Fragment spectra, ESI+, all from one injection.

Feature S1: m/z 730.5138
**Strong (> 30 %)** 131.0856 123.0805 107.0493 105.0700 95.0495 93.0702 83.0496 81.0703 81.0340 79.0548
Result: Low-mass fragments fit 131.0856 C10H11+, 105.0700 C8H9+, 93.0702 C7H9+, 81.0703 C6H9+, 79.0548 C6H7+. No formula scored well. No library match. Elutes at 204 s.

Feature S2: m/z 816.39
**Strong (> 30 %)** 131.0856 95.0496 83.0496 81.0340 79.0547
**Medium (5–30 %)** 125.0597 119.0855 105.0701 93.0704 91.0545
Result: Low-mass fragments fit 131.0856 C10H11+, 119.0855 C9H11+, 105.0701 C8H9+, 93.0704 C7H9+, 91.0545 C7H7+, 79.0547 C6H7+. Possible markers: 91.0545 (benzyl or tropylium). No formula scored well. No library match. Elutes at 204 s.

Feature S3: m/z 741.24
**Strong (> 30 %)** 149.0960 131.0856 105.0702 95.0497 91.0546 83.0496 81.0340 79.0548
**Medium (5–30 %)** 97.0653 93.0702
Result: Low-mass fragments fit 131.0856 C10H11+, 105.0702 C8H9+, 93.0702 C7H9+, 91.0546 C7H7+, 79.0548 C6H7+. Possible markers: 91.0546 (benzyl or tropylium). No formula scored well. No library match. Elutes at 204 s.

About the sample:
Source: Homo sapiens
Mass spectrometer: Q Exactive
Method: Q Exactive
Material: feces
Project: AMG SeedGrant
Accession: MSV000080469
